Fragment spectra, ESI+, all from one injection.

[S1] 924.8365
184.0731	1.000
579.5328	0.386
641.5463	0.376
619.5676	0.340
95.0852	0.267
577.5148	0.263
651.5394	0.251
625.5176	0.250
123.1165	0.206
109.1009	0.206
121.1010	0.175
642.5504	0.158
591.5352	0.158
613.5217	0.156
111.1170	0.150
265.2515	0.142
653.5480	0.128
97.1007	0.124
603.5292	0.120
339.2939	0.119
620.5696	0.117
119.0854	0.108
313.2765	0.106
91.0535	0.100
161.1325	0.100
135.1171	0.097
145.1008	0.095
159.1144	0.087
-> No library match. No confident formula. By mass alone: 161.1325 C12H17+, 145.1008 C11H13+, 135.1171 C10H15+, 123.1165 C9H15+, 121.1010 C9H13+, 119.0854 C9H11+, 111.1170 C8H15+, 109.1009 C8H13+, 97.1007 C7H13+, 95.0852 C7H11+, 91.0535 C7H7+. tR 72.0 min.

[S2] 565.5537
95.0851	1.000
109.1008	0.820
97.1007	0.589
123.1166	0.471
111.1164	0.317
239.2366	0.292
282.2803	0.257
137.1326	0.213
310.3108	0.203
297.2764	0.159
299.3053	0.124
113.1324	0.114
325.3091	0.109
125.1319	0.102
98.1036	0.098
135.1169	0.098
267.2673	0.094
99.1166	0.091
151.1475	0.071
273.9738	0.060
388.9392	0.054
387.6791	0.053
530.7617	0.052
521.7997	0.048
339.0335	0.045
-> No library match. Tentative formulas, best first: C37H73O3+ 0.69. The first would be C37H72O3 as [M+H]+. If C37H73O3+: main product ions: 325.3091 C21H41O2+, 267.2673 C18H35O+, 239.2366 C16H31O+, 151.1475 C11H19+, 137.1326 C10H17+, 135.1169 C10H15+, 125.1319 C9H17+, 123.1166 C9H15+, 113.1324 C8H17+, 111.1164 C8H15+, 109.1008 C8H13+, 99.1166 C7H15+, 97.1007 C7H13+, 95.0851 C7H11+. tR 72.1 min.

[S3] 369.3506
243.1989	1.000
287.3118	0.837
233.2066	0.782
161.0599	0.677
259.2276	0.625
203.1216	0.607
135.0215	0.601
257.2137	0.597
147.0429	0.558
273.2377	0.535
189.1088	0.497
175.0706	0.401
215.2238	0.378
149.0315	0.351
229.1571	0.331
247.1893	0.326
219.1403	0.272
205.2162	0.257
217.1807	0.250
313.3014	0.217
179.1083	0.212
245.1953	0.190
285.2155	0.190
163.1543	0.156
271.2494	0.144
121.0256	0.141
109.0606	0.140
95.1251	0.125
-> Ion formula C27H45+; adduct and structure open. This scan alone may not settle the call. Some main peaks are unassigned, so the spectrum may be mixed. tR 72.1 min.

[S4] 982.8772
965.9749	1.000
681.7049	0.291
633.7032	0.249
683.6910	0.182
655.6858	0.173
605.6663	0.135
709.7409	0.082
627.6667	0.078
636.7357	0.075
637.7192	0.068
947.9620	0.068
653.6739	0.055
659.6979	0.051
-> Ion formula probably C63H116NO6+. This scan alone may not settle the call. tR 72.2 min.

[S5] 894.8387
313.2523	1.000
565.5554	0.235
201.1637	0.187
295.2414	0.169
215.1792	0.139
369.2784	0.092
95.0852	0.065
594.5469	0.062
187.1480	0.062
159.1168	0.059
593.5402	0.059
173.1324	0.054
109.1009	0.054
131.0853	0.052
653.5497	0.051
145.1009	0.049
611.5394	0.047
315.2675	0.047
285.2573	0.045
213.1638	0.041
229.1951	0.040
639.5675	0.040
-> Ion formula probably C56H110NO6+. tR 72.2 min.

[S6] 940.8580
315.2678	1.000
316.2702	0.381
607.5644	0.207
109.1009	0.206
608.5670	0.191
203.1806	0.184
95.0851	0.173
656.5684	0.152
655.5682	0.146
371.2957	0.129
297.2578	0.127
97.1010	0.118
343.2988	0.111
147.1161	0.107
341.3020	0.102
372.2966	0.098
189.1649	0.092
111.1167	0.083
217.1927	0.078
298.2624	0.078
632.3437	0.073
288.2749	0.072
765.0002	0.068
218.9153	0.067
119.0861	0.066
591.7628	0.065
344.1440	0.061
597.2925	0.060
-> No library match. No confident formula. By mass alone: 147.1161 C11H15+, 119.0861 C9H11+, 111.1167 C8H15+, 109.1009 C8H13+, 97.1010 C7H13+, 95.0851 C7H11+. tR 72.3 min.

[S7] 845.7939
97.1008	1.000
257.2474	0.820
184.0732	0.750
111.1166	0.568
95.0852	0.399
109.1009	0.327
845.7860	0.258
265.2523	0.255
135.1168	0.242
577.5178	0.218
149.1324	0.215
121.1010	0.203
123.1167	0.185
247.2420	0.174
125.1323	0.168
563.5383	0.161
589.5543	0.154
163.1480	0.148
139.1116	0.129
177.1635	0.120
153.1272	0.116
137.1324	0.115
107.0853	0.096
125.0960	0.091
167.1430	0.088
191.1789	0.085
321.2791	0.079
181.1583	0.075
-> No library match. No confident formula. By mass alone: 167.1430 C11H19O+, 163.1480 C12H19+, 153.1272 C10H17O+, 149.1324 C11H17+, 139.1116 C9H15O+, 137.1324 C10H17+, 135.1168 C10H15+, 125.1323 C9H17+, 125.0960 C8H13O+, 123.1167 C9H15+, 121.1010 C9H13+, 111.1166 C8H15+, 109.1009 C8H13+, 107.0853 C8H11+, 97.1008 C7H13+, 95.0852 C7H11+. tR 72.3 min.

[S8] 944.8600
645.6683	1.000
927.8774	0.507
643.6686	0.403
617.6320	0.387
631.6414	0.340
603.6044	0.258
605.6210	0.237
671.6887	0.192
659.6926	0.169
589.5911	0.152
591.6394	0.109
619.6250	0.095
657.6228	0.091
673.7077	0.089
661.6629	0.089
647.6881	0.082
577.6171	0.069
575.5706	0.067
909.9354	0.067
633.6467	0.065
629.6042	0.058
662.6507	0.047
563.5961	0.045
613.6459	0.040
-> Ion formula probably C60H114NO6+. tR 72.3 min.

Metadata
Source: Homo sapiens
Acquired on: LTQ Orbitrap Velos
Method: lipidomics, positive mode
Material: Calu-3 2B4 cells
Time: 3 hours
Treatment: icMERS-CoV infection
Data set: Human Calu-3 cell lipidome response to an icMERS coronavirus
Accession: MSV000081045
